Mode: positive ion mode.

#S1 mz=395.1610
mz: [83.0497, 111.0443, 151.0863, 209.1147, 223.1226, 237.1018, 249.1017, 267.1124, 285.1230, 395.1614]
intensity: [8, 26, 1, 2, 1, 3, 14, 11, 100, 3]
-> By mass alone: 111.0443 C6H7O2+, 83.0497 C5H7O+. Tentative formulas, best first: C22H23N2O5+ 0.24. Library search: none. Eluted at 3.8 min.

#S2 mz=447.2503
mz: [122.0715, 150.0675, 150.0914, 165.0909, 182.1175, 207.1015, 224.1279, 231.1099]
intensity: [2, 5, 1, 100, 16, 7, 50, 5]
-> Ion formula probably C24H35N2O6+. This ion alone may not settle the call. Confidence 0.50. Eluted at 3.9 min.
Peaks:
  165.0909 = C10H13O2+
  182.1175 = C10H16NO2+
  207.1015 = C12H15O3+
  224.1279 = C12H18NO3+

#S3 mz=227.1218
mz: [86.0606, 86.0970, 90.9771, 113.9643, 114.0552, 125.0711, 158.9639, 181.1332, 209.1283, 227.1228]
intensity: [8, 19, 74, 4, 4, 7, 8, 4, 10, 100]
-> By mass alone: 125.0711 C6H9N2O+, 86.0970 C5H12N+, 86.0606 C4H8NO+. Possible markers: 86.0970 (leucine or isoleucine immonium). Formula: undetermined. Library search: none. Eluted at 2.2 min.

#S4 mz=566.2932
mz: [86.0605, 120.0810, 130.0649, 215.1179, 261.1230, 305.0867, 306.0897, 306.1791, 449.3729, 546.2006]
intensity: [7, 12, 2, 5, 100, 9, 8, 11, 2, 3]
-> By mass alone: 120.0810 C8H10N+, 86.0605 C4H8NO+. Formula: undetermined. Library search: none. Eluted at 3.2 min.

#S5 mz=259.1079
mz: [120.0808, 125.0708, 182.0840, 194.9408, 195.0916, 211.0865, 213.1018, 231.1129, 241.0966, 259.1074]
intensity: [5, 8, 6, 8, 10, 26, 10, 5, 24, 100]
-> Reads as calcium adduct ion (CaC11H20N2ONa+). Confidence 0.54. Eluted at 2.5 min.

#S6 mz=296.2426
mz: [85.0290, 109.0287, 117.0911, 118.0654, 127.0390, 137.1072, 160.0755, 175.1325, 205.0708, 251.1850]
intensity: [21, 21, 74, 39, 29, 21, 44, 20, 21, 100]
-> Ion formula probably C14H34NO5+. A better scan would help confirm this. Eluted at 3.8 min.

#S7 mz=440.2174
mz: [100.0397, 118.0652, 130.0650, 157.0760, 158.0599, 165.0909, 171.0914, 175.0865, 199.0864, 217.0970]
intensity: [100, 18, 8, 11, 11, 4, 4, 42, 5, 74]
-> Ion formula probably C24H30N3O5+. Confidence 0.76. Eluted at 3.9 min.
Structure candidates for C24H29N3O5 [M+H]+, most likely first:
  COc1ccc(C2=NN(CCC(=O)NCCc3ccc(OC)c(OC)c3)C(=O)CC2)cc1, p=0.05
  CC(C)Oc1ccc(C(CC(=O)O)NC(=O)CCC(=O)Nc2ccc3c(c2)CNC3)cc1, p=0.04
  CCOC(=O)CC(NC(=O)CCn1c(=O)n(CC)c2ccccc21)c1cccc(OC)c1, p=0.04
  none of these, p=0.87
Peaks:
  100.0397 = C4H6NO2+
  118.0652 = C8H8N+
  130.0650 = C9H8N+
  157.0760 = C10H9N2+
  158.0599 = C10H8NO+
  165.0909 = C10H13O2+
  175.0865 = C10H11N2O+
  199.0864 = C12H11N2O+
  217.0970 = C12H13N2O2+

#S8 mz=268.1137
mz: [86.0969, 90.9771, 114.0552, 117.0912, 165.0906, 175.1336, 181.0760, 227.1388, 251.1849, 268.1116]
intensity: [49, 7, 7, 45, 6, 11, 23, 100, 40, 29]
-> By mass alone: 86.0969 C5H12N+. Possible markers: 86.0969 (leucine or isoleucine immonium). Formula: undetermined. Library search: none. Eluted at 3.7 min.

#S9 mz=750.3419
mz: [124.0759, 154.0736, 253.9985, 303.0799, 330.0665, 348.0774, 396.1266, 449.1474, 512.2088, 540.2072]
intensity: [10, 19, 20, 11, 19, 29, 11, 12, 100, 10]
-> By mass alone: 124.0759 C7H10NO+. Tentative formulas, best first: C34H53N3NaO14+ 0.09. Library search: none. Eluted at 3.6 min.

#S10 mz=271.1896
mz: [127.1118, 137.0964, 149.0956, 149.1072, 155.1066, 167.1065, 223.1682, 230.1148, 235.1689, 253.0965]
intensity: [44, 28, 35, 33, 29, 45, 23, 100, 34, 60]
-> Precursor loses 2 H2O to 235.1689. By mass alone: 155.1066 C9H15O2+, 149.1072 C9H13N2+, 137.0964 C9H13O+, 127.1118 C8H15O+. Formula: undetermined. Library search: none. Eluted at 4.1 min.

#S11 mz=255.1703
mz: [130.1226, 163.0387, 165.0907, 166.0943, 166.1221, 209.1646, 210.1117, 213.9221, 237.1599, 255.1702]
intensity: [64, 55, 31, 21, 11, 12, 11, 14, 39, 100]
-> Ion formula probably C13H23N2O3+. Confidence 0.81. Eluted at 3.8 min.
Peaks:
  130.1226 = C7H16NO+
  165.0907 = C10H13O2+
  166.1221 = C10H16NO+
  209.1646 = C12H21N2O+
  210.1117 = C11H16NO3+
  237.1599 = C13H21N2O2+
  255.1702 = C13H23N2O3+ precursor

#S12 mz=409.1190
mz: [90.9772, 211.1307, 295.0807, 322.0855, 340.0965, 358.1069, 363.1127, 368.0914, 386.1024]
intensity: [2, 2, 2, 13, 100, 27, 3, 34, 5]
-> Tentative formulas, best first: C25H17N2O4+ 0.51. Top candidate: [M+H]+ of C25H16N2O4. If C25H17N2O4+: main product ions: 368.0914 C23H14NO4+, 340.0965 C22H14NO3+, 322.0855 C22H12NO2+. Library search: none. Eluted at 4.1 min.

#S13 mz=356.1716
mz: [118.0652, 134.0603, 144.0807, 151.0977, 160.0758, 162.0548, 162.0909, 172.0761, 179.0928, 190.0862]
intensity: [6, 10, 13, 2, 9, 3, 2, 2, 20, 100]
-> C18H22N5O3+; most likely C18H21N5O3 as [M+H]+. No structure assigned. Confidence 0.79. Eluted at 3.1 min.
Peaks:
  118.0652 = C8H8N+
  134.0603 = C8H8NO+
  144.0807 = C10H10N+
  160.0758 = C10H10NO+
  179.0928 = C8H11N4O+
  190.0862 = C11H12NO2+

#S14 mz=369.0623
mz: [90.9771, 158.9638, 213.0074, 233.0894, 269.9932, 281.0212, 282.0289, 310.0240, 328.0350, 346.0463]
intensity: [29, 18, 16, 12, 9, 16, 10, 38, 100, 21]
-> Formula: undetermined. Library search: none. Eluted at 1.3 min.

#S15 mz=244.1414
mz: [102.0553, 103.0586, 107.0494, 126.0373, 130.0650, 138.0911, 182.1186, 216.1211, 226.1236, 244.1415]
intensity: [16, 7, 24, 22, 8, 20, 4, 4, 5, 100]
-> Ion formula probably C12H19N3NaO+. This ion alone may not settle the call. Eluted at 3.3 min.

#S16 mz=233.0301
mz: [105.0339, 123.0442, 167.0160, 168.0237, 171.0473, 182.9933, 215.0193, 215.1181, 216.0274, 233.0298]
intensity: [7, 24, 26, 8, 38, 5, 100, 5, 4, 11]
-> Precursor loses H2O to 215.0193. Tentative formulas, best first: C9H13O3S2+ 0.59. Top candidate: [M+H]+ of C9H12O3S2. If C9H13O3S2+: main product ions: 215.0193 C9H11O2S2+, 182.9933 C8H7OS2+, 171.0473 C8H11O2S+, 167.0160 C8H7O2S+, 123.0442 C7H7O2+, 105.0339 C7H5O+. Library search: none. Eluted at 4.1 min.

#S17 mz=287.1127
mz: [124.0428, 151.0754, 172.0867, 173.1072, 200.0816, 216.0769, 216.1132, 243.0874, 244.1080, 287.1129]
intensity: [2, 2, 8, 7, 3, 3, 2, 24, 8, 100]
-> Tentatively 10-(2-hydroxyethyl)-7,8-dimethylbenzo[g]pteridine-2,4-dione, Cc1cc2nc3c(=O)[nH]c(=O)nc-3n(CCO)c2cc1C (C14H14N4O3, [M+H]+). Confidence 0.64. Eluted at 3.6 min.
Structure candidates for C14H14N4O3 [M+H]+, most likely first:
  10-(2-hydroxyethyl)-7,8-dimethylbenzo[g]pteridine-2,4-dione, Cc1cc2nc3c(=O)[nH]c(=O)nc-3n(CCO)c2cc1C, p=0.64
  none of these, p=0.36
Peaks:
  151.0754 = C9H11O2+
  172.0867 = C10H10N3+
  173.1072 = C11H13N2+
  200.0816 = C11H10N3O+
  216.0769 = C11H10N3O2+
  216.1132 = C12H14N3O+
  243.0874 = C12H11N4O2+
  244.1080 = C13H14N3O2+
  287.1129 = C14H15N4O3+ precursor

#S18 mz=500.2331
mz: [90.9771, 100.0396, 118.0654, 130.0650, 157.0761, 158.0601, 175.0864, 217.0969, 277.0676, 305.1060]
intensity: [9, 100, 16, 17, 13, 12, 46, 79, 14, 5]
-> By mass alone: 157.0761 C10H9N2+, 130.0650 C9H8N+, 118.0654 C8H8N+, 100.0396 C4H6NO2+. Possible markers: 130.0650 (indole methylene). Formula: undetermined. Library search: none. Eluted at 3.9 min.

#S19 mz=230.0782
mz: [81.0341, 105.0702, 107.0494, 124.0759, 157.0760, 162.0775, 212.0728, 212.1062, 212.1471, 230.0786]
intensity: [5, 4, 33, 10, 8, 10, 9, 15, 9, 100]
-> By mass alone: 162.0775 C7H8N5+, 157.0760 C10H9N2+, 124.0759 C7H10NO+, 107.0494 C7H7O+, 105.0702 C8H9+, 81.0341 C5H5O+. Formula: undetermined. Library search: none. Eluted at 3.4 min.

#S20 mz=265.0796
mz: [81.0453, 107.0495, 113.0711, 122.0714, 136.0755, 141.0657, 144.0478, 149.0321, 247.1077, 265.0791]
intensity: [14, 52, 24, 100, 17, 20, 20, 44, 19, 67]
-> Ion formula probably C10H14N2NaO5+. This spectrum alone may not be enough to confirm it. Confidence 0.82. Eluted at 1.4 min.
Structure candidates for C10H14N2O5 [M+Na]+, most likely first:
  Thymidine, Cc1cn(C2CC(O)C(CO)O2)c(=O)[nH]c1=O, p=0.49
  Cc1cn(C2OCC(O)C2CO)c(=O)nc1O, p=0.03
  none of these, p=0.48
Peaks:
  81.0453 = C4H5N2+
  107.0495 = C7H7O+
  113.0711 = C5H9N2O+
  136.0755 = C8H10NO+
  141.0657 = C6H9N2O2+
  149.0321 = C5H6N2NaO2+
  265.0791 = C10H14N2NaO5+ precursor

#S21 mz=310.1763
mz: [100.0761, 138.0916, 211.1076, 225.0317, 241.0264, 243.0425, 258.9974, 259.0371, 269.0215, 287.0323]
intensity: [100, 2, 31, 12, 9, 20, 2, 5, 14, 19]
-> Ion formula probably C15H24N3O4+. Confidence 0.61. Eluted at 1.3 min.
Peaks:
  100.0761 = C5H10NO+
  211.1076 = C10H15N2O3+

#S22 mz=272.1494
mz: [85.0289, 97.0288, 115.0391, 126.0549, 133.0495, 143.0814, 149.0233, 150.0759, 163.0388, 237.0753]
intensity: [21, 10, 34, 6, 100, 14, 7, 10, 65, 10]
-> By mass alone: 126.0549 C6H8NO2+, 115.0391 C5H7O3+, 97.0288 C5H5O2+, 85.0289 C4H5O2+. Tentative formulas, best first: C13H22NO5+ 0.41. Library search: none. Eluted at 3.8 min.

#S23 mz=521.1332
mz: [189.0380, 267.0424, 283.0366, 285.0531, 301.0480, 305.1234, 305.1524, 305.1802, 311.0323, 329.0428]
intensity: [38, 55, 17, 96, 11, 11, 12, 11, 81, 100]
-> Tentative formulas, best first: C22H25N4O9S+ 0.14. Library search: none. Eluted at 1.3 min.

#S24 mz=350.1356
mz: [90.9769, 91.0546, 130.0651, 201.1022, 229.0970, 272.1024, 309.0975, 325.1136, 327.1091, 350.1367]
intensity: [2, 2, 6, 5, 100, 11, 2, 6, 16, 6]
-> By mass alone: 130.0651 C9H8N+. Formula: undetermined. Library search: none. Eluted at 3.9 min.

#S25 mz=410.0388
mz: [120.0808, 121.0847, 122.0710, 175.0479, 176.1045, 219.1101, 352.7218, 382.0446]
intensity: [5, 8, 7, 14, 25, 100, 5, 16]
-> Precursor loses CO to 382.0446. By mass alone: 122.0710 C6H8N3+, 120.0808 C8H10N+. Formula: undetermined. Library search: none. Eluted at 2.7 min.

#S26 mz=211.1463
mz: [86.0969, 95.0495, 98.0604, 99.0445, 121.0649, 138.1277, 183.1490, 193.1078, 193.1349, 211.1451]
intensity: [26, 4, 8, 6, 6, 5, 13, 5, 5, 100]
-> Precursor loses H2O to 193.1349. By mass alone: 99.0445 C5H7O2+, 98.0604 C5H8NO+, 95.0495 C6H7O+, 86.0969 C5H12N+. Possible markers: 86.0969 (leucine or isoleucine immonium). Formula: undetermined. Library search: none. Eluted at 3.1 min.

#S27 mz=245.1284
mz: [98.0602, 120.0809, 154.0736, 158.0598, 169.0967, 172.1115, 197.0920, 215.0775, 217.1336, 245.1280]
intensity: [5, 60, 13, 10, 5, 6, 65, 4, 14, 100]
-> Composition C14H17N2O2+; not identified further. Confidence 1.00. Eluted at 2.1 min.
Peaks:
  98.0602 = C5H8NO+
  120.0809 = C8H10N+
  154.0736 = C7H10N2O2+•
  158.0598 = C10H8NO+
  169.0967 = C8H13N2O2+
  172.1115 = C12H14N+
  217.1336 = C13H17N2O+
  245.1280 = C14H17N2O2+ precursor

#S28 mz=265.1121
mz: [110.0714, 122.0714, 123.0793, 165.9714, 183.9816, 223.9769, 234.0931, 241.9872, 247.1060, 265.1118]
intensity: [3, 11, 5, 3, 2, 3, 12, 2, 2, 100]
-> Ion formula probably C12H17N4OS+. Confidence 0.89. Eluted at 2.6 min.
Peaks:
  110.0714 = C5H8N3+
  122.0714 = C6H8N3+
  123.0793 = C6H9N3+•
  234.0931 = C11H14N4S+•
  265.1118 = C12H17N4OS+ precursor

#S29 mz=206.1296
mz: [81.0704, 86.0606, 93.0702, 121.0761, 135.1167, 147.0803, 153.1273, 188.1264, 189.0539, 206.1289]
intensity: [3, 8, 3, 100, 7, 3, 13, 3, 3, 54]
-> C11H16N3O+; most likely C11H15N3O as [M+H]+. No structure assigned. Confidence 0.74. Eluted at 3.1 min.
Peaks:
  86.0606 = C4H8NO+
  121.0761 = C7H9N2+
  135.1167 = C10H15+
  206.1289 = C11H16N3O+ precursor

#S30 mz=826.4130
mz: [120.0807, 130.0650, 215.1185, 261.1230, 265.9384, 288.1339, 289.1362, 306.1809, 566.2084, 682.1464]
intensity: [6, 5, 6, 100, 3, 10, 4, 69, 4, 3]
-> By mass alone: 130.0650 C9H8N+, 120.0807 C8H10N+. Formula: undetermined. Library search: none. Eluted at 3.2 min.

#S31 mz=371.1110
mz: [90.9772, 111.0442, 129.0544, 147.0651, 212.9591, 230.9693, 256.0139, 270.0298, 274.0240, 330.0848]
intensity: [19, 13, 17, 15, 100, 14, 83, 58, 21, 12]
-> Ion formula probably C18H20NaO7+. This spectrum alone may not be enough to confirm it. Confidence 0.62. Eluted at 4.0 min.
Peaks:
  111.0442 = C6H7O2+
  129.0544 = C6H9O3+
  147.0651 = C6H11O4+

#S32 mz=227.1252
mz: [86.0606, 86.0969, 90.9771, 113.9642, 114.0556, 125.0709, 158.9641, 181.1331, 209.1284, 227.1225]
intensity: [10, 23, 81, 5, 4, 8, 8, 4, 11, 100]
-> Formula: undetermined. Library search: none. Eluted at 2.2 min.

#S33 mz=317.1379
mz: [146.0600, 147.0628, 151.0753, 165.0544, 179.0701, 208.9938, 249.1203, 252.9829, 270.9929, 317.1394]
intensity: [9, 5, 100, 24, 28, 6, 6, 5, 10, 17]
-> [M+H]+ of C18H20O5; probably 1,2-bis(3,4-dimethoxyphenyl)ethanone, COc1ccc(CC(=O)c2ccc(OC)c(OC)c2)cc1OC or a near isomer. Confidence 0.80. Eluted at 4.1 min.
Structure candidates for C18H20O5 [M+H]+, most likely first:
  1,2-bis(3,4-dimethoxyphenyl)ethanone, COc1ccc(CC(=O)c2ccc(OC)c(OC)c2)cc1OC, p=0.39
  none of these, p=0.61
Peaks:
  151.0753 = C9H11O2+
  165.0544 = C9H9O3+
  179.0701 = C10H11O3+
  317.1394 = C18H21O5+ precursor

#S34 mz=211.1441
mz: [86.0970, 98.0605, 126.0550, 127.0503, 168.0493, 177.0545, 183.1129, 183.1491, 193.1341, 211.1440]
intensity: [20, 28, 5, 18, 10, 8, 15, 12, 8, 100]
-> C11H19N2O2+; most likely C11H18N2O2 as [M+H]+. No structure assigned. Confidence 0.85. Eluted at 2.8 min.
Structure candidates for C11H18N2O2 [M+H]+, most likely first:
  Cyclo(proline-leucine), CC(C)CC1NC(=O)C2CCCN2C1=O, p=0.46
  none of these, p=0.54
Peaks:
  86.0970 = C5H12N+
  98.0605 = C5H8NO+
  126.0550 = C6H8NO2+
  127.0503 = C5H7N2O2+
  183.1129 = C9H15N2O2+
  183.1491 = C10H19N2O+
  193.1341 = C11H17N2O+
  211.1440 = C11H19N2O2+ precursor

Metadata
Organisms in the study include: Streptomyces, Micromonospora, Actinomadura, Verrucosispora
MS platform: Q Exactive
Preparation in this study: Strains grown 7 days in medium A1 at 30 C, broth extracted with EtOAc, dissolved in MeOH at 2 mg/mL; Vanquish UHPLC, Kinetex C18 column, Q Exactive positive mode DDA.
Sample: extract: ethyl acetate; strain: PTE-021; material: bacterial culture crude extract; method: Q Exactive, C18, positive mode; medium: medium A1; time: 7 days
Study: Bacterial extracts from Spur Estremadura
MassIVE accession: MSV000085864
